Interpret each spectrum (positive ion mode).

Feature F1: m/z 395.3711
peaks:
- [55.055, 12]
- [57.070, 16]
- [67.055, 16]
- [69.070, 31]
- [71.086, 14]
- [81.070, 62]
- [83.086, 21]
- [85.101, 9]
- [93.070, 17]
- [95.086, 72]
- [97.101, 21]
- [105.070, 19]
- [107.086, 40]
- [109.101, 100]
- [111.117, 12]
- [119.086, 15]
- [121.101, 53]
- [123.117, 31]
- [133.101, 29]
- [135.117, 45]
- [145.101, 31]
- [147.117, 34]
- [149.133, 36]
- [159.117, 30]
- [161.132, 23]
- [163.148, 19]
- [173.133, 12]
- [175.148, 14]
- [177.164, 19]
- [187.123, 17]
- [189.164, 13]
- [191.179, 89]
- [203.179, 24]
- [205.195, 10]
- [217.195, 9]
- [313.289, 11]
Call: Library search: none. Candidate ion formulas, none certain: C26H51S+ (100% of fragment height). Small ions: 173.133 C13H17+, 163.148 C12H19+, 161.132 C12H17+, 159.117 C12H15+, 149.133 C11H17+, 147.117 C11H15+, 145.101 C11H13+, 123.117 C9H15+, 119.086 C9H11+, 111.117 C8H15+, 109.101 C8H13+, 107.086 C8H11+, 105.070 C8H9+, 97.101 C7H13+, 95.086 C7H11+, 93.070 C7H9+, 85.101 C6H13+, 83.086 C6H11+, 81.070 C6H9+, 71.086 C5H11+, 69.070 C5H9+, 67.055 C5H7+, 57.070 C4H9+, 55.055 C4H7+. RT = 7.1 min

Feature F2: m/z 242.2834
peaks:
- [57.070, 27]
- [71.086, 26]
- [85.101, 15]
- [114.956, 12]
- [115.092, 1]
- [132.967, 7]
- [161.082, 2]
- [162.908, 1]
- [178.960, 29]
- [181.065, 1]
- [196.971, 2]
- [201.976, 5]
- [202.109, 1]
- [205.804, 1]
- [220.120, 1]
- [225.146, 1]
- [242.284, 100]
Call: The ion is C16H36N+. RT = 6.9 min.
Peak formulas, by exact mass: 242.284 precursor; 85.101 C6H13+ loss of C10H23N; 71.086 C5H11+ loss of C11H25N; 57.070 C4H9+ loss of C12H27N

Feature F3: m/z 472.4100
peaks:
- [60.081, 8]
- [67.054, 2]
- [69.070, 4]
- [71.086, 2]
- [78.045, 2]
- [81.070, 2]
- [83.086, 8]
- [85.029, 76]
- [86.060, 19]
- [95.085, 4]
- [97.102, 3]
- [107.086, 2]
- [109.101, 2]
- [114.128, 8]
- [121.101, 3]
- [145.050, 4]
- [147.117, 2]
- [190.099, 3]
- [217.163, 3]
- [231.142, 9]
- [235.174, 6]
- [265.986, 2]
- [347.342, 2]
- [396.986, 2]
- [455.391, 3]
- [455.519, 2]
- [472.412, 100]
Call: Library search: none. Candidate ion formulas, none certain: C26H54N3O4+ (79% of fragment height). If right, neutral C26H53N3O4, [M+H]+. Under C26H54N3O4+: fragment formulas: 145.050 C6H9O4+, 114.128 C7H16N+, 97.102 C7H13+, 95.085 C7H11+, 86.060 C4H8NO+, 85.029 C4H5O2+, 83.086 C6H11+, 69.070 C5H9+, 60.081 C3H10N+. RT = 7.2 min

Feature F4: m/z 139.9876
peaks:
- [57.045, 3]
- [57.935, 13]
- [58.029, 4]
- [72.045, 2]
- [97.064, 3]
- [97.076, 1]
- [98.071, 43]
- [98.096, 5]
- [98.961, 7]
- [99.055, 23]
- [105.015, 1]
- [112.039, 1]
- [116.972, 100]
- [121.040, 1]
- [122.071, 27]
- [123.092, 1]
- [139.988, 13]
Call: Reads as inorganic or metal-containing ion. This scan alone may not settle the call. RT = 6.9 min

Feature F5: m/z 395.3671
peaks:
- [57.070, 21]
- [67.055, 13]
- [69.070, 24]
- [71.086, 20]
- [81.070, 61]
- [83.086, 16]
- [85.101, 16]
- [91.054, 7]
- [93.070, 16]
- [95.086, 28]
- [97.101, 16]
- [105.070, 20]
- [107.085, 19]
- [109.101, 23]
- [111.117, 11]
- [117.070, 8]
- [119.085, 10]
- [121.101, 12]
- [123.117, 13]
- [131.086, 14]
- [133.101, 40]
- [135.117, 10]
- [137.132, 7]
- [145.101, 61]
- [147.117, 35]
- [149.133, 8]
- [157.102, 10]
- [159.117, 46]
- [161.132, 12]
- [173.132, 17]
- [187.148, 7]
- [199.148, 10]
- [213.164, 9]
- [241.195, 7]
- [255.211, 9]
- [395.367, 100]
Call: Likely formula C29H50O2 ([M+H-2H2O]+, ion C29H47+). RT = 6.9 min.
Peak formulas, by exact mass: 395.367 precursor; 255.211 C19H27+ loss of C10H20; 241.195 C18H25+ loss of C11H22; 213.164 C16H21+ loss of C13H26; 199.148 C15H19+ loss of C14H28; 187.148 C14H19+; 173.132 C13H17+; 161.132 C12H17+; 159.117 C12H15+; 157.102 C12H13+; 149.133 C11H17+; 147.117 C11H15+; 145.101 C11H13+; 137.132 C10H17+; 131.086 C10H11+; 123.117 C9H15+; 119.085 C9H11+; 117.070 C9H9+; 111.117 C8H15+; 109.101 C8H13+; 107.085 C8H11+; 105.070 C8H9+; 97.101 C7H13+; 95.086 C7H11+; 93.070 C7H9+; 91.054 C7H7+; 85.101 C6H13+; 83.086 C6H11+; 81.070 C6H9+; 71.086 C5H11+; 69.070 C5H9+; 67.055 C5H7+; 57.070 C4H9+

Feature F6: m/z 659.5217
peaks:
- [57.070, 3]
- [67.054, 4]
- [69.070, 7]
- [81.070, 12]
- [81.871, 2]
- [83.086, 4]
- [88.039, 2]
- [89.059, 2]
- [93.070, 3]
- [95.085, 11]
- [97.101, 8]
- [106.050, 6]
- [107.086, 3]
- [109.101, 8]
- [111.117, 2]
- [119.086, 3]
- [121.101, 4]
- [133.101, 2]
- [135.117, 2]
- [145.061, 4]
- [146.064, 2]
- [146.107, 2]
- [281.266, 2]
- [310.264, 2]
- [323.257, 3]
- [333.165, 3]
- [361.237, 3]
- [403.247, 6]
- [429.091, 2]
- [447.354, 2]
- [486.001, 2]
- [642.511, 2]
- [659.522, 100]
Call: Best ion formula, uncertain: C36H71N2O8+. Another ion of the same compound would help confirm this. RT = 6.9 min.
Peak formulas, by exact mass: 659.522 precursor; 403.247 C19H35N2O7+; 361.237 C22H33O4+; 310.264 C23H34+•; 145.061 C5H9N2O3+; 119.086 C9H11+; 111.117 C8H15+; 109.101 C8H13+; 107.086 C8H11+; 106.050 C3H8NO3+; 97.101 C7H13+; 95.085 C7H11+; 93.070 C7H9+; 88.039 C3H6NO2+; 83.086 C6H11+; 81.070 C6H9+; 69.070 C5H9+; 67.054 C5H7+; 57.070 C4H9+

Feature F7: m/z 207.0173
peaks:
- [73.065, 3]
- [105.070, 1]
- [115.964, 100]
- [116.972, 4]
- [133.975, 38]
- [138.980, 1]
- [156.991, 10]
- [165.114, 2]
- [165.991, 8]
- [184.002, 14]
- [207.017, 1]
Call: Reads as inorganic or metal-containing ion. This scan alone may not settle the call. RT = 6.9 min

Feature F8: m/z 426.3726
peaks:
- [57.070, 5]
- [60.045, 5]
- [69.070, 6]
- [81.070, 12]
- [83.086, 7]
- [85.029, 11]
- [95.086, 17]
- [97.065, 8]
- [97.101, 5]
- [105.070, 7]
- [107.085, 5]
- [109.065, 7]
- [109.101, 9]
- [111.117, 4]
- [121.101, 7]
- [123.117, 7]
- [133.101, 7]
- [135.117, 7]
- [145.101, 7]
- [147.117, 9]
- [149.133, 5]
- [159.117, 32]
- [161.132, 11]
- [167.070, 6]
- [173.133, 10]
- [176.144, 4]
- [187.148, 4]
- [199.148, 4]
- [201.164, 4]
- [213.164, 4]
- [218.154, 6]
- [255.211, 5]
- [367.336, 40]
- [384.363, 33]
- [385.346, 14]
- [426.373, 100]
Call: Best ion formula, uncertain: C29H48NO+. Class: Steroids and steroid derivatives. RT = 6.9 min.
Peak formulas, by exact mass: 426.373 precursor; 385.346 C27H45O+ loss of C2H3N; 384.363 C27H46N+ loss of C2H2O; 367.336 C27H43+ loss of C2H5NO; 255.211 C19H27+ loss of C10H21NO; 218.154 C14H20NO+; 213.164 C16H21+; 201.164 C15H21+; 199.148 C15H19+; 187.148 C14H19+; 176.144 C12H18N+; 173.133 C13H17+; 161.132 C12H17+; 159.117 C12H15+; 149.133 C11H17+; 147.117 C11H15+; 145.101 C11H13+; 123.117 C9H15+; 111.117 C8H15+; 109.101 C8H13+; 109.065 C7H9O+; 107.085 C8H11+; 105.070 C8H9+; 97.101 C7H13+; 97.065 C6H9O+; 95.086 C7H11+; 83.086 C6H11+; 81.070 C6H9+; 69.070 C5H9+; 60.045 C2H6NO+; 57.070 C4H9+
Candidates, with the chance of each: CC(=O)NC1CCC2(C)C(=CC=C3C2CCC2(C)C3CCC2C(C)CCCC(C)C)C1 as [M+H]+: 0.07; CC(=O)NC1CC2C3CCC(C(C)CCCC(C)C)C3(C)CCC2C2(C)CCC(O)CC12O as [M+H-2H2O]+: 0.04; something else: 0.89

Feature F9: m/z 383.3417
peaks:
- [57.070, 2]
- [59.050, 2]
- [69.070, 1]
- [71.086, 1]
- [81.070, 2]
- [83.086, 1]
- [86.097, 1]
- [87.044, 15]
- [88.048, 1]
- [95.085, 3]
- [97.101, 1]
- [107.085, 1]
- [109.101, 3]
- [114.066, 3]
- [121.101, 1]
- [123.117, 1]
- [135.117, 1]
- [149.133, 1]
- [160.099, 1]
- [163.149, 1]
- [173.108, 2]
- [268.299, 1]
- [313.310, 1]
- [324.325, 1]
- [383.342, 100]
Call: Best ion formula, uncertain: C26H43N2+. This scan alone may not settle the call. RT = 7.2 min

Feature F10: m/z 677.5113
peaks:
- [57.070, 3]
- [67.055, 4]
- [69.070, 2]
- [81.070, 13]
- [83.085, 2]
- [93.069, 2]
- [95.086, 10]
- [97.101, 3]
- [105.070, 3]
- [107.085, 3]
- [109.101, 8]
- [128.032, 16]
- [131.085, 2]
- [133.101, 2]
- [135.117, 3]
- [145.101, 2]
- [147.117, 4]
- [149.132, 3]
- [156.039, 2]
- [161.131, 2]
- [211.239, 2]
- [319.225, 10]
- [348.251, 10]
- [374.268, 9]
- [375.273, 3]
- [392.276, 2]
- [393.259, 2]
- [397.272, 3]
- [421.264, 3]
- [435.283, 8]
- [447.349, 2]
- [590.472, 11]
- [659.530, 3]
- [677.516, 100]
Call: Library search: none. No confident formula. Small ions: 149.132 C11H17+, 147.117 C11H15+, 145.101 C11H13+, 109.101 C8H13+, 107.085 C8H11+, 105.070 C8H9+, 97.101 C7H13+, 95.086 C7H11+, 93.069 C7H9+, 83.085 C6H11+, 81.070 C6H9+, 69.070 C5H9+, 67.055 C5H7+, 57.070 C4H9+. RT = 7.1 min

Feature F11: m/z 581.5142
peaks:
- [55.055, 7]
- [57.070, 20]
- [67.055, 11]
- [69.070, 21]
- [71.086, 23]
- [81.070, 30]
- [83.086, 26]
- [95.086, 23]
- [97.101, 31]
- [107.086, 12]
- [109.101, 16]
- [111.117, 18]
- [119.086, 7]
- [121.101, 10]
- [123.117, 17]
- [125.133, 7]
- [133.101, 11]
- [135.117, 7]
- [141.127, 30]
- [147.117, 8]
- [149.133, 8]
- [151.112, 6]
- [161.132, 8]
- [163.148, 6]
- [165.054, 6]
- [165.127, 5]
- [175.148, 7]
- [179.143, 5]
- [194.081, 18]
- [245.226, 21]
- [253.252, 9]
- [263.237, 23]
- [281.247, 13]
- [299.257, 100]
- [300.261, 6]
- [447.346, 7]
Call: Best ion formula, uncertain: C36H69O5+. Another ion of the same compound would help confirm this. RT = 7.0 min.
Peak formulas, by exact mass: 299.257 C18H35O3+; 281.247 C18H33O2+; 263.237 C18H31O+; 253.252 C17H33O+; 245.226 C18H29+; 179.143 C12H19O+; 175.148 C13H19+; 165.127 C11H17O+; 165.054 C9H9O3+; 163.148 C12H19+; 161.132 C12H17+; 151.112 C10H15O+; 149.133 C11H17+; 147.117 C11H15+; 141.127 C9H17O+; 125.133 C9H17+; 123.117 C9H15+; 119.086 C9H11+; 111.117 C8H15+; 109.101 C8H13+; 107.086 C8H11+; 97.101 C7H13+; 95.086 C7H11+; 83.086 C6H11+; 81.070 C6H9+; 71.086 C5H11+; 69.070 C5H9+; 67.055 C5H7+; 57.070 C4H9+; 55.055 C4H7+

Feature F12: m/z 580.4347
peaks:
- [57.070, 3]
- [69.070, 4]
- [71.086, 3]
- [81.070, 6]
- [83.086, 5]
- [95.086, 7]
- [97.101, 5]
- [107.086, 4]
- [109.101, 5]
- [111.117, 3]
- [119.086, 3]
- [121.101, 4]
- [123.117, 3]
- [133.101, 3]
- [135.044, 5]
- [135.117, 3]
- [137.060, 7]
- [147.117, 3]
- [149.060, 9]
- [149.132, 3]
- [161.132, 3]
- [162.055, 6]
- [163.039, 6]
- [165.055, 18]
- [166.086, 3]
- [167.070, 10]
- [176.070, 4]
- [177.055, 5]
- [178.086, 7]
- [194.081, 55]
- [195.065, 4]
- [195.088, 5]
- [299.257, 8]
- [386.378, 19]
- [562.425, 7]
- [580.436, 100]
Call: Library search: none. Candidate ion formulas, none certain: C37H58NO4+ (100% of fragment height); C30H63NO7P+ (100% of fragment height). Under C37H58NO4+: assigned ions: 562.425 C37H56NO3+, 386.378 C27H48N+, 299.257 C18H35O3+, 195.065 C10H11O4+, 194.081 C10H12NO3+, 178.086 C10H12NO2+, 177.055 C10H9O3+, 176.070 C10H10NO2+, 167.070 C9H11O3+, 166.086 C9H12NO2+, 165.055 C9H9O3+, 163.039 C9H7O3+, 162.055 C9H8NO2+, 161.132 C12H17+, 149.132 C11H17+, 149.060 C9H9O2+, 147.117 C11H15+, 137.060 C8H9O2+, 135.044 C8H7O2+, 123.117 C9H15+, 119.086 C9H11+, 111.117 C8H15+, 109.101 C8H13+, 107.086 C8H11+, 97.101 C7H13+, 95.086 C7H11+, 83.086 C6H11+, 81.070 C6H9+, 71.086 C5H11+, 69.070 C5H9+, 57.070 C4H9+. Neutral losses: H2O to 562.425. RT = 7.1 min

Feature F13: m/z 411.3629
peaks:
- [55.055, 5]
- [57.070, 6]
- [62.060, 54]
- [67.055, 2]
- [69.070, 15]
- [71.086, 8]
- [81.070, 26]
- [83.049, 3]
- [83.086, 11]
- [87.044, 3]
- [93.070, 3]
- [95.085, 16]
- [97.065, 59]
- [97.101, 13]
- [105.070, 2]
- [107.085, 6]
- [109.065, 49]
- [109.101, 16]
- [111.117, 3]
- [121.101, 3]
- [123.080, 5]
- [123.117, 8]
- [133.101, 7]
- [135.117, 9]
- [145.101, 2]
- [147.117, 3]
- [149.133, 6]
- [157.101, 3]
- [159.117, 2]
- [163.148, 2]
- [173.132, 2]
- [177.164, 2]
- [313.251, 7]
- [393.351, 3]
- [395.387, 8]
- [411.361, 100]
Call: Best ion formula, uncertain: C29H47O+. RT = 7.0 min.
Peak formulas, by exact mass: 411.361 precursor; 393.351 C29H45+ loss of H2O; 313.251 C22H33O+ loss of C7H14; 163.148 C12H19+; 159.117 C12H15+; 157.101 C12H13+; 149.133 C11H17+; 147.117 C11H15+; 123.117 C9H15+; 123.080 C8H11O+; 111.117 C8H15+; 109.101 C8H13+; 109.065 C7H9O+; 107.085 C8H11+; 97.101 C7H13+; 97.065 C6H9O+; 95.085 C7H11+; 93.070 C7H9+; 83.086 C6H11+; 83.049 C5H7O+; 81.070 C6H9+; 71.086 C5H11+; 69.070 C5H9+; 57.070 C4H9+; 55.055 C4H7+
Candidates for C29H46O [M+H]+, with the chance of each: Stigmasta-4,22-dien-3-one, CCC(C=CC(C)C1CCC2C3CCC4=CC(=O)CCC4(C)C3CCC12C)C(C)C: 0.20; C=C(CCC(C)C1CCC2C3CCC4=CC(=O)CCC4(C)C3CCC12C)C(C)(C)C: 0.05; C=C(CCC(C)C1CCC2C3CCC4=CC(=O)CCC4(C)C3CCC12C)C(C)CC: 0.04; something else: 0.71

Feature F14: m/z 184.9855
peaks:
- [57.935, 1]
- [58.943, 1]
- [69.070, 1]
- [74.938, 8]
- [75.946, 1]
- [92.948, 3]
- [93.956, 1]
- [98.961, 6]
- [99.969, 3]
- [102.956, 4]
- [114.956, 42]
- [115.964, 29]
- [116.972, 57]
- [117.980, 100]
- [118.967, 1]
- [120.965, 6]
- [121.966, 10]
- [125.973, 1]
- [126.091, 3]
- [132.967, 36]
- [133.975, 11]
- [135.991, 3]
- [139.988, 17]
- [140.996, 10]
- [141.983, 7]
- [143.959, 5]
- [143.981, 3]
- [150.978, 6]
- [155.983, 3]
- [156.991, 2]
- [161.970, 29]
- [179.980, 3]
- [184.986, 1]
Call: Reads as inorganic or metal-containing ion. RT = 7.0 min

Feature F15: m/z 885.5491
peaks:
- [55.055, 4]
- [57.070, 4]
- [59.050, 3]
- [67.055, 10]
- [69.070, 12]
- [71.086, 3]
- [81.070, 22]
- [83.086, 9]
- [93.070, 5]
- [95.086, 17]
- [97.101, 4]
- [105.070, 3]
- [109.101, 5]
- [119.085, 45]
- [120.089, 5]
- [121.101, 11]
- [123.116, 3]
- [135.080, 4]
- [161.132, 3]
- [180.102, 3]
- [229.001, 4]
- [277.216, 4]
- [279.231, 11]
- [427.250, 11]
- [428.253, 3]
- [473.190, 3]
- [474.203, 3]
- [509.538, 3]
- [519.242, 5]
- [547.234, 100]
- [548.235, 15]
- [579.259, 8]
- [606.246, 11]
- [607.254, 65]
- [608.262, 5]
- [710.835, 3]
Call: Best ion formula, uncertain: C55H73N4O6+. Class: Tetrapyrroles and derivatives. RT = 7.0 min.
Peak formulas, by exact mass: 607.254 C35H35N4O6+; 606.246 C35H34N4O6+•; 579.259 C34H35N4O5+; 547.234 C33H31N4O4+; 519.242 C32H31N4O3+; 279.231 C18H31O2+; 277.216 C18H29O2+; 119.085 C9H11+; 109.101 C8H13+; 97.101 C7H13+; 95.086 C7H11+; 93.070 C7H9+; 83.086 C6H11+; 81.070 C6H9+; 69.070 C5H9+; 67.055 C5H7+; 55.055 C4H7+
Candidates for C55H72N4O6 [M+H]+, with the chance of each: Pheophytin-b, C=Cc1c(C)c2cc3nc(c4c5[nH]c(cc6nc(cc1[nH]2)C(C=O)=C6CC)c(C)c5C(=O)C4C(=O)OC)C(CCC(=O)OCC=C(C)CCCC(C)CCCC(C)CCCC(C)C)C3C: 0.39; C=CC1=C(C)c2cc3[nH]c(c4c5nc(cc6[nH]c(cc1n2)c(C=O)c6CC)C(C)=C5C(=O)C4C(=O)OC)C(CCC(=O)OCC=C(C)CCCC(C)CCCC(C)CCCC(C)C)C3C: 0.04; something else: 0.57

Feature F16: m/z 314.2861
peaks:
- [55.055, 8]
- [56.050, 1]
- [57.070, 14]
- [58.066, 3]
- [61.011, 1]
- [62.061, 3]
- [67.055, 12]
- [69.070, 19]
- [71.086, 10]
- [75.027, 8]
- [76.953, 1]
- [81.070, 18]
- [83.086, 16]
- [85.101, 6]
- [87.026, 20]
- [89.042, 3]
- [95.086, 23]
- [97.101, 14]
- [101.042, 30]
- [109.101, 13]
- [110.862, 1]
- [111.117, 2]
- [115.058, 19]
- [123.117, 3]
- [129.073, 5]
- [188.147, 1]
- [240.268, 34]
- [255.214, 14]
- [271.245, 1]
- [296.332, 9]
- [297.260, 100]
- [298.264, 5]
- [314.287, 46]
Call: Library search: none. Candidate ion formulas, none certain: C19H40NS+ (94% of fragment height). Neutral losses: NH3 to 297.260, C3H9N to 255.214. Small ions: 109.101 C8H13+, 97.101 C7H13+, 95.086 C7H11+, 85.101 C6H13+, 83.086 C6H11+, 81.070 C6H9+, 71.086 C5H11+, 69.070 C5H9+, 67.055 C5H7+, 57.070 C4H9+, 55.055 C4H7+. RT = 7.2 min

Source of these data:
Sample origin: Homo sapiens
Mass spectrometer: Q Exactive
Preparation in this study: Dry swabs extracted with ethanol-water (9:1) or methanol for urine, with sulfa drug internal standards; reverse-phase C18 LC-MS, positive electrospray, Q Exactive.
Clinical group: healthy
Extract: ethanol-water (9:1)
Method: C18 positive ESI, Q Exactive
Material: feces
Project: Amerindians UrbanizationGradient
Keywords: feces, urine, skin, urban
MassIVE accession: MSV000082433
